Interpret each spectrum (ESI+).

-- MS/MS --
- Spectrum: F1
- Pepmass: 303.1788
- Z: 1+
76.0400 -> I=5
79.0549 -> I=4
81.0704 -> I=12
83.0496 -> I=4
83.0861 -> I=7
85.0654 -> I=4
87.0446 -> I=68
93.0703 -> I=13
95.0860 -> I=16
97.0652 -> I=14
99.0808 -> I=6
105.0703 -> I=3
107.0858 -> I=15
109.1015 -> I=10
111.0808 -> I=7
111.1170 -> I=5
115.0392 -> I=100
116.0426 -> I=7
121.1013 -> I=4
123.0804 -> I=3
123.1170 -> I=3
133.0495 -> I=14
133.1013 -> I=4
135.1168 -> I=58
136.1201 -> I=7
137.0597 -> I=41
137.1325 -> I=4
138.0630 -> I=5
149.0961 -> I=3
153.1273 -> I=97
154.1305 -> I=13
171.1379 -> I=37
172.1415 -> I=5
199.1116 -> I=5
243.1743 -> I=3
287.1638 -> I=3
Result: Ion C15H27O6+, likely [M+H]+ of C15H26O6; structure open. Retention 246 s.

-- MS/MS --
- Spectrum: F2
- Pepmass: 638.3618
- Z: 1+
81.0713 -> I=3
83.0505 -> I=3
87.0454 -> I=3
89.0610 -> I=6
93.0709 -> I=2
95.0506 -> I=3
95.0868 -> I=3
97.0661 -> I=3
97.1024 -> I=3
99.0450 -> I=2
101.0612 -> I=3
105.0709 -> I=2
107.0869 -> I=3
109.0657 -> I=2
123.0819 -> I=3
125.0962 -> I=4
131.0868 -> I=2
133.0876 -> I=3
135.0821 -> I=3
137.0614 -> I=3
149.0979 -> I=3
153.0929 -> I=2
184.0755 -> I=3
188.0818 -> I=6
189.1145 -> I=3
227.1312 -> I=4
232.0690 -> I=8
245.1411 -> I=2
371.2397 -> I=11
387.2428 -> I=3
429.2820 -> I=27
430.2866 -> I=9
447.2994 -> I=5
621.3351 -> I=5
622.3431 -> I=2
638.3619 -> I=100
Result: Precursor loses NH3 to 621.3351. Low-mass fragments fit 125.0962 C8H13O+. Retention 246 s.

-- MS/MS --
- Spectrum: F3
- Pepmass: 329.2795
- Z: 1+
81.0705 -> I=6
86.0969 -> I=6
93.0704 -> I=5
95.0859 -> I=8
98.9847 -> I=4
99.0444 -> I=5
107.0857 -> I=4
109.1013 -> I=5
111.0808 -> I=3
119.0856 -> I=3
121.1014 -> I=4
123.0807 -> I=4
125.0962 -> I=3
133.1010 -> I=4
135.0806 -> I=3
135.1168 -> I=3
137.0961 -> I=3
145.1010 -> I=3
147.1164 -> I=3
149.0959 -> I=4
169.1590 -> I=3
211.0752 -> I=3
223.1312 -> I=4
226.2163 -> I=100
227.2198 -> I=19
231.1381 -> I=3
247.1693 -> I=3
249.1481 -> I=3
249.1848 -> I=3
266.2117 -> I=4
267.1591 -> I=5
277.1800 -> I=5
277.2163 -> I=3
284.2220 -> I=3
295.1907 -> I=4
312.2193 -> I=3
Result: Tentative formulas, best first: C18H37N2O3+ 0.33. Low-mass fragments fit 95.0859 C7H11+, 86.0969 C5H12N+, 81.0705 C6H9+. Retention 241 s.

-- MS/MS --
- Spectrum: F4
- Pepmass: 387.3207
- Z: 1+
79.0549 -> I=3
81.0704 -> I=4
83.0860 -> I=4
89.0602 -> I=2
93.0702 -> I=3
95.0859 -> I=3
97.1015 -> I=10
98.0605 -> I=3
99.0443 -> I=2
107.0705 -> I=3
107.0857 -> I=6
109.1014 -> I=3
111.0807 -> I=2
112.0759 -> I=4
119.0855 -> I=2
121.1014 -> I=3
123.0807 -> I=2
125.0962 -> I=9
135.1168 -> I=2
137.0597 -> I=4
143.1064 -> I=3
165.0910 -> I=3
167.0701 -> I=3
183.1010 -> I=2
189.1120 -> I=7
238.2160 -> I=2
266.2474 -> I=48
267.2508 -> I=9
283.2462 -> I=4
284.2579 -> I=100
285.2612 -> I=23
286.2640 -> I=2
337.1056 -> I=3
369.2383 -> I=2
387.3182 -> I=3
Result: Peaks explained: 284.2579 C17H34NO2+, 266.2474 C17H32NO+, 189.1120 C9H17O4+, 125.0962 C8H13O+, 107.0857 C8H11+, 97.1015 C7H13+. Ion C21H43N2O4+, likely [M+H]+ of C21H42N2O4; structure open. Likely class: Carboxylic acids and derivatives. Retention 234 s.
Possible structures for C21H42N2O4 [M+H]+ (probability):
  CCCCCCCCCCCC(O)CC(=O)NCCC[N+](C)(C)CC(=O)[O-] (in silico) 7%
  C[N+](C)(CCCNC(=O)CCCCCCCCCCCCCO)CC(=O)[O-] (in silico) 3%
  none of these 90%

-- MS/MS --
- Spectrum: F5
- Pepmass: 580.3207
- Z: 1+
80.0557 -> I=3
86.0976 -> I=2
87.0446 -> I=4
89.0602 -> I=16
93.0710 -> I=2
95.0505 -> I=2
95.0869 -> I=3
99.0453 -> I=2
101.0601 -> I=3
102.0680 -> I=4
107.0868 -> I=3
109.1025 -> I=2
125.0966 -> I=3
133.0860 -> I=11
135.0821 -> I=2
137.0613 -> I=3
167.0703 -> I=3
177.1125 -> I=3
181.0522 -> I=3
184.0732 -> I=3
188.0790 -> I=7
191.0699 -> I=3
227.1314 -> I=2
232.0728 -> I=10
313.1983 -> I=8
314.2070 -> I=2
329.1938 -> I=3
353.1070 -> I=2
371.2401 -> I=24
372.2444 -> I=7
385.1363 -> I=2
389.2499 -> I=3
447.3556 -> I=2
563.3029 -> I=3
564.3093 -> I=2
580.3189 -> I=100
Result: Low-mass fragments fit 133.0860 C6H13O3+, 89.0602 C4H9O2+, 87.0446 C4H7O2+. Commonly read as 133.0860 (polyethylene glycol unit), 89.0602 (polyethylene glycol unit), though other structures fit. Retention 231 s.

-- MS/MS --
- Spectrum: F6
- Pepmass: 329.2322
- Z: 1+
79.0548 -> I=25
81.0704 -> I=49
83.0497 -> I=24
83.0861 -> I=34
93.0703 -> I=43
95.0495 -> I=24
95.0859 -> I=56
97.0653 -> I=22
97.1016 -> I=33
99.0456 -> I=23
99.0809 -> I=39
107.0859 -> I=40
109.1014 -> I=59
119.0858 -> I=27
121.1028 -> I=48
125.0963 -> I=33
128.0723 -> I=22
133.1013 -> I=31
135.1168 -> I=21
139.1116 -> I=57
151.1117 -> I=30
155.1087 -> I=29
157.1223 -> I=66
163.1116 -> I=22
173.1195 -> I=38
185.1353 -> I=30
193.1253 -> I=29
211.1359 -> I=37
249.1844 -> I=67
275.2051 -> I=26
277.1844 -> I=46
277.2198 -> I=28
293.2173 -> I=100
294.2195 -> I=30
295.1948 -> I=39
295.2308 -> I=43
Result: Ion C18H33O5+, likely [M+H]+ of C18H32O5; structure open. Retention 247 s.

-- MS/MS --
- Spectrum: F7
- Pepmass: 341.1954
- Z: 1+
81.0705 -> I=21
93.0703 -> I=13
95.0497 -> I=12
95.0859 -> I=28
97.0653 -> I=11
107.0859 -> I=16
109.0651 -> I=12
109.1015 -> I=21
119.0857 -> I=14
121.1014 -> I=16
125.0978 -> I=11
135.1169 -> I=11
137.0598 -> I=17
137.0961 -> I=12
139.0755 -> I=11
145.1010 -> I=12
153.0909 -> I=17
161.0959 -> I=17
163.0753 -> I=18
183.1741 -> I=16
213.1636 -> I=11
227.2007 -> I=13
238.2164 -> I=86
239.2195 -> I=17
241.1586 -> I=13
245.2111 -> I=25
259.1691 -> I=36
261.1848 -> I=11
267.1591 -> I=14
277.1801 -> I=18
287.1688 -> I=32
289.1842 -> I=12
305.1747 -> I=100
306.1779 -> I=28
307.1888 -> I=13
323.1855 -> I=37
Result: Fragment formulas: 323.1855 C18H27O5+, 305.1747 C18H25O4+. Ion C18H29O6+, likely [M+H]+ of C18H28O6; structure open. Retention 239 s.

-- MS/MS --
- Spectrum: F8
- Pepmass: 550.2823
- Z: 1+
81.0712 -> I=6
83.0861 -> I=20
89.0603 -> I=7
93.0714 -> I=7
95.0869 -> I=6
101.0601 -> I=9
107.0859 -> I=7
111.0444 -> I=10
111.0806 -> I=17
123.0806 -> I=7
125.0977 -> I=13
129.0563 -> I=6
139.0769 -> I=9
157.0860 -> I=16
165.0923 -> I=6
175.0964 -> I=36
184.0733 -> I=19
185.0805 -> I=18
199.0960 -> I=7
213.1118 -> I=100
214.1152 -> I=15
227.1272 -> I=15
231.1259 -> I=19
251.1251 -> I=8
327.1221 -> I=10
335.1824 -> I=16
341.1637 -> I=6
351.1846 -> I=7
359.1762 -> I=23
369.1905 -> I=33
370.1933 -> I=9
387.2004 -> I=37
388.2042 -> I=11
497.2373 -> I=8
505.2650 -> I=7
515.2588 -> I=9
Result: Low-mass fragments fit 157.0860 C8H13O3+, 111.0806 C7H11O+, 83.0861 C6H11+. Retention 245 s.

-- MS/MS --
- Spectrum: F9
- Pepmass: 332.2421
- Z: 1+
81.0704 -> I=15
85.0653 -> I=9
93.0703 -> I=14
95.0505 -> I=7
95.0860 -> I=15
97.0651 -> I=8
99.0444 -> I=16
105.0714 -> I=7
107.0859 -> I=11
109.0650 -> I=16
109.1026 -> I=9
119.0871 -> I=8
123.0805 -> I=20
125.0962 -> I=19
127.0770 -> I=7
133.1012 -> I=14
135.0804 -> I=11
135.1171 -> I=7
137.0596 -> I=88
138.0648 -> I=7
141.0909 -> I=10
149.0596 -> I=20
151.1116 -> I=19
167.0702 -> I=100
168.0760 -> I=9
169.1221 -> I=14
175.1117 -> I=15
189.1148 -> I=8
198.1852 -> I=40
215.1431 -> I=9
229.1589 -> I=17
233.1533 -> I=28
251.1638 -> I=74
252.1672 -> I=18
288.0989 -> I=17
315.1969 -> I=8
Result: Tentative composition C17H34NO5+. The call may need more than this one scan. Retention 232 s.

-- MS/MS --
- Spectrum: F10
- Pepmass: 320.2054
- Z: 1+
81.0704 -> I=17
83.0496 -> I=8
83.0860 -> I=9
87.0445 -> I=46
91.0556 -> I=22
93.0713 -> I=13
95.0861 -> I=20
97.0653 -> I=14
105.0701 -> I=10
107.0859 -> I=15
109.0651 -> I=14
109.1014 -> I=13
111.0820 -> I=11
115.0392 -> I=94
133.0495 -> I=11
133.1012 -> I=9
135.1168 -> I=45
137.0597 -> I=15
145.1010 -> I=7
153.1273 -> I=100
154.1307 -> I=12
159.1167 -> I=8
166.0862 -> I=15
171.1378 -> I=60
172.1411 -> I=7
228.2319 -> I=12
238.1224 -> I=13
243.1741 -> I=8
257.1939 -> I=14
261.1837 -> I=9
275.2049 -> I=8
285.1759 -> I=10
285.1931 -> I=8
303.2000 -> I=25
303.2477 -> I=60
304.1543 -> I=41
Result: Low-mass fragments fit 153.1273 C10H17O+, 115.0392 C5H7O3+, 87.0445 C4H7O2+. Retention 247 s.

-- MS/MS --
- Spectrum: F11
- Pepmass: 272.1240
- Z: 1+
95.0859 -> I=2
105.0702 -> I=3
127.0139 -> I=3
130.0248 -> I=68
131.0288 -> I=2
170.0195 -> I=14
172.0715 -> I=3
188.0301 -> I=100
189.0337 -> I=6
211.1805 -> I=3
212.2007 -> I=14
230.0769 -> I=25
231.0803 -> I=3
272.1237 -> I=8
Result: Tentative formulas, best first: C11H18N3O5+ 0.50. Precursor loses C3H6 to 230.0769. Retention 233 s.

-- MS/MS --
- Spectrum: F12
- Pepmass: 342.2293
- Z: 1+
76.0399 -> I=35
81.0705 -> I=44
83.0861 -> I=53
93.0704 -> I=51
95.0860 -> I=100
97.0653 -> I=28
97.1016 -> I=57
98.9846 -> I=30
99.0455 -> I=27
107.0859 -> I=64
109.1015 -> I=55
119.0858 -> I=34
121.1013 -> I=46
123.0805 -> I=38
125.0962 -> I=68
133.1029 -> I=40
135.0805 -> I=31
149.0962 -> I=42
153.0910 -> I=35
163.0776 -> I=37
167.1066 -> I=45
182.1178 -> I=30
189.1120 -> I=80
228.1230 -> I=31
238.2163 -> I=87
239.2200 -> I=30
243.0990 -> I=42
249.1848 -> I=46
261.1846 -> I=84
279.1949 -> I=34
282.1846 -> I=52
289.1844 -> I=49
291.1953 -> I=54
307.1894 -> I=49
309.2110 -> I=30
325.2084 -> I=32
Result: Tentative composition C18H32NO5+. Retention 247 s.

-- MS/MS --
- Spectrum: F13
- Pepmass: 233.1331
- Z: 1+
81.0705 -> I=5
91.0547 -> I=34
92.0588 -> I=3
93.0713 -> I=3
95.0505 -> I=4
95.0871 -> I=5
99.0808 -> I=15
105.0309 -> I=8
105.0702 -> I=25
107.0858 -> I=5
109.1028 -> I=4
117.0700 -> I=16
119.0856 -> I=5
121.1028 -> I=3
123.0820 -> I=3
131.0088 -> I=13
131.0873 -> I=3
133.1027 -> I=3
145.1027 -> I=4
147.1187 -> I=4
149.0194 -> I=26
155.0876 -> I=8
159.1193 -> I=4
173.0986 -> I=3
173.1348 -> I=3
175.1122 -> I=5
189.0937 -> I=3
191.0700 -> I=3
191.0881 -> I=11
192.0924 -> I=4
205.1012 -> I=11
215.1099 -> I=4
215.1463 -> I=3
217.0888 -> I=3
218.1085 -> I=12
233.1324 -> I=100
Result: Tentative composition C18H17+. This scan alone may not settle the call. Retention 234 s.

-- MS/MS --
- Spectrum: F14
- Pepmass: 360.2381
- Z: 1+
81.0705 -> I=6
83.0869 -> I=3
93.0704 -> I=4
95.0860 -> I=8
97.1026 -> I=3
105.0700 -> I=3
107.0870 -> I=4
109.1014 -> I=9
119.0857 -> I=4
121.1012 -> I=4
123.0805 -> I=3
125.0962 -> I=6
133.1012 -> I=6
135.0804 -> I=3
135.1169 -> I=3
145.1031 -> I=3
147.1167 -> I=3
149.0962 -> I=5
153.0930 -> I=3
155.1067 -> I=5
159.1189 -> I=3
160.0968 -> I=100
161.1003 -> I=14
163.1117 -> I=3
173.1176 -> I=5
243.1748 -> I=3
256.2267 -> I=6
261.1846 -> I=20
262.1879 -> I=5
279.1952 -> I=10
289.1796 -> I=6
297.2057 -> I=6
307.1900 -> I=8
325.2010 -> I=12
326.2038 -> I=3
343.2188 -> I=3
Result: Tentative composition C18H34NO6+. Retention 249 s.

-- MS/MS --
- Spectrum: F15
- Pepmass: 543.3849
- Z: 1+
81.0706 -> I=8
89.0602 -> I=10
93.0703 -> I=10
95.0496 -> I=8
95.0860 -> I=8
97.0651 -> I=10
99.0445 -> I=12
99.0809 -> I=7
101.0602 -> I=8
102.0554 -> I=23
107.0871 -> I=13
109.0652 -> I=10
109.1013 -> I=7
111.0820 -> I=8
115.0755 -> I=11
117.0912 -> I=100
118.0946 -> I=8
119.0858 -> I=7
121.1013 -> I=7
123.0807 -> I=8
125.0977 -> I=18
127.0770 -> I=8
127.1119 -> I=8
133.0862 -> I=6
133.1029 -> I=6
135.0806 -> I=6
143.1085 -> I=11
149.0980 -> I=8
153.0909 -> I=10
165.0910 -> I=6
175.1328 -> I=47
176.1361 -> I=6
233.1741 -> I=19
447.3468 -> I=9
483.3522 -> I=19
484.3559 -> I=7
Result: Low-mass fragments fit 117.0912 C6H13O2+, 102.0554 C4H8NO2+, 99.0445 C5H7O2+. Retention 239 s.

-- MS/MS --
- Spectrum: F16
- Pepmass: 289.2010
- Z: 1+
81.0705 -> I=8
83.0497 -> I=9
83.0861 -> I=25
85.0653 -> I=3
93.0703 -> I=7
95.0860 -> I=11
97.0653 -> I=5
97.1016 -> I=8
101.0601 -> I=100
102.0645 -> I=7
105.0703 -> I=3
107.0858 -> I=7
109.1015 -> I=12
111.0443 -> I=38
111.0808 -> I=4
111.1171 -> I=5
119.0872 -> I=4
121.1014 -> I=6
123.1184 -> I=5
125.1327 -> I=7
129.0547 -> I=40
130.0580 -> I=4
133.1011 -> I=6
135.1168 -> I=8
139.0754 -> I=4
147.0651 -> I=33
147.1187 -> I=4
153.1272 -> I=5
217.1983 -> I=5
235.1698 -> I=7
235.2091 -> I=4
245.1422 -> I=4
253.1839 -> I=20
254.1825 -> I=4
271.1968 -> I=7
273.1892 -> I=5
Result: [M+H]+ of C15H28O5; a weak lead is 6-(9-hydroxynonoxy)-6-oxohexanoic acid, O=C(O)CCCCC(=O)OCCCCCCCCCO or something close to it. Retention 244 s.
Possible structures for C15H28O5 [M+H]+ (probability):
  6-(9-hydroxynonoxy)-6-oxohexanoic acid, O=C(O)CCCCC(=O)OCCCCCCCCCO 37%
  none of these 63%

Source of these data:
Organism listed for the study: Bike
Instrument: Q Exactive
Study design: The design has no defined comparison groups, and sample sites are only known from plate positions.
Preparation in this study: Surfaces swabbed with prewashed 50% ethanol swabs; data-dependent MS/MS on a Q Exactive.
Setting: bike and helmet surfaces
Extract: 50% ethanol swab
Material: swab of bike, helmet or lock surface
Project: Wide MS Course Human Habitat Group 1
Repository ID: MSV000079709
